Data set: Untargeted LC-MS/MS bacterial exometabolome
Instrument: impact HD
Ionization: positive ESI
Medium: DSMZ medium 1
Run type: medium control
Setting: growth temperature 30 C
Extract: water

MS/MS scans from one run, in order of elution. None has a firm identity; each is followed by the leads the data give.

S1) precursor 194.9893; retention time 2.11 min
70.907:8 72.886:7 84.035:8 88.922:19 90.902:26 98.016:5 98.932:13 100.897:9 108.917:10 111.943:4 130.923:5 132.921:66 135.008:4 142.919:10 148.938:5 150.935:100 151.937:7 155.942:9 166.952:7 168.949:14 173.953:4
Reads as inorganic or metal-containing ion. Estimated probability 0.80.

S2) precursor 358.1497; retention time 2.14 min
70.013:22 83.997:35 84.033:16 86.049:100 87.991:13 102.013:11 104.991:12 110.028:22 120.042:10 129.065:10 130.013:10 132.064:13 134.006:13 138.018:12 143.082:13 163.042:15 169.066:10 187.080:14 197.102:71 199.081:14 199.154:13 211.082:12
By mass alone: 132.064 C5H10NO3+. No formula scored well. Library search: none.

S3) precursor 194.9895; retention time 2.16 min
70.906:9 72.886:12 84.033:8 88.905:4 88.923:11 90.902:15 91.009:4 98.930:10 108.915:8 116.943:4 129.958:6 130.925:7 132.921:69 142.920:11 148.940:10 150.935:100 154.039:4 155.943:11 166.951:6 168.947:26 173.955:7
Reads as inorganic or metal-containing ion. Estimated probability 0.80.

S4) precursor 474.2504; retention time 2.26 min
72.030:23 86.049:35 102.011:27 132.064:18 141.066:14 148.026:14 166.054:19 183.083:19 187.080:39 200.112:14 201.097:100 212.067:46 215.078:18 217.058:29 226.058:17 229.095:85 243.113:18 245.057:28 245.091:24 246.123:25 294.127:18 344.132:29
By mass alone: 132.064 C5H10NO3+. No formula scored well. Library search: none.

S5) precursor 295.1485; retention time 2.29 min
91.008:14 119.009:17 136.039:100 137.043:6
Tentative formulas, best first: C15H23N2O2S+ 0.13. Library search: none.

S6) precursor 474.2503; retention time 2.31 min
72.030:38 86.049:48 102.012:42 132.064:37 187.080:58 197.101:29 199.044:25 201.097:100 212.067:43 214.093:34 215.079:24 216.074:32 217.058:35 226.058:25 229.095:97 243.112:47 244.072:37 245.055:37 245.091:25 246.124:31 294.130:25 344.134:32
By mass alone: 132.064 C5H10NO3+. No formula scored well. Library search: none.

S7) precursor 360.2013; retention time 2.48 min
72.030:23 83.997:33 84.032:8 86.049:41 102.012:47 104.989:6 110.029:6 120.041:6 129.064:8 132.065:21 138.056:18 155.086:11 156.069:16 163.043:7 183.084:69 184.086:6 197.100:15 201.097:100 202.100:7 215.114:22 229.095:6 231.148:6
By mass alone: 155.086 C12H11+, 138.056 C7H8NO2+, 132.065 C5H10NO3+. No formula scored well. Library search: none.

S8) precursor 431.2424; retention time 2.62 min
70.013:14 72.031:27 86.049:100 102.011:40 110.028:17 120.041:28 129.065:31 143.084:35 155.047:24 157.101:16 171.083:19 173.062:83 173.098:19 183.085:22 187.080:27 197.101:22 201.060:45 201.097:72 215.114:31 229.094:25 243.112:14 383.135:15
By mass alone: 157.101 C12H13+. No formula scored well. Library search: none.

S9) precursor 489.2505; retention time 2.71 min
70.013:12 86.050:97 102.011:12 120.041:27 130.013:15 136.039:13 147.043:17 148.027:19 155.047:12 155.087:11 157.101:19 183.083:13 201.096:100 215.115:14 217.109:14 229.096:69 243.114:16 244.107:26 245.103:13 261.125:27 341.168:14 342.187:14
By mass alone: 157.101 C12H13+, 155.087 C12H11+. No formula scored well. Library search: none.

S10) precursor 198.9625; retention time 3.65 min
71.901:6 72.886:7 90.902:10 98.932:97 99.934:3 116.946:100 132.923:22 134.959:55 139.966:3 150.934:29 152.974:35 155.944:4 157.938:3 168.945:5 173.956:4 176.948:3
Reads as inorganic or metal-containing ion. Estimated probability 0.80.

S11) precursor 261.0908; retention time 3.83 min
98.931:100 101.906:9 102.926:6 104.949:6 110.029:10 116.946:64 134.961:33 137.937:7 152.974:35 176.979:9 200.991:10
Reads as inorganic or metal-containing ion. Estimated probability 0.80.

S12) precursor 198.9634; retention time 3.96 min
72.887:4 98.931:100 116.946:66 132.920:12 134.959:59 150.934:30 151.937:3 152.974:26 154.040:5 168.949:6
Reads as inorganic or metal-containing ion. Estimated probability 0.80.

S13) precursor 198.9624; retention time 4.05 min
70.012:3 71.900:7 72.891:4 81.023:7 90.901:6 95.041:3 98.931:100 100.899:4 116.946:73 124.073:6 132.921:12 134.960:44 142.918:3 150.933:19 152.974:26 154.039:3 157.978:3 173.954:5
Reads as inorganic or metal-containing ion. Estimated probability 0.80.

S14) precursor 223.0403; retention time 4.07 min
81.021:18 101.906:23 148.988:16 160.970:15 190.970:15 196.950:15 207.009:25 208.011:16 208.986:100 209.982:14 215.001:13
Reads as inorganic or metal-containing ion. Estimated probability 0.80.

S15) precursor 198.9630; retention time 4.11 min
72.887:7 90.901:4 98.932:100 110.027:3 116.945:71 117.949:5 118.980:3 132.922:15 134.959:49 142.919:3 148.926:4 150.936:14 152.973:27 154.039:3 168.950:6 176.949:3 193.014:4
Reads as inorganic or metal-containing ion. Estimated probability 0.80.
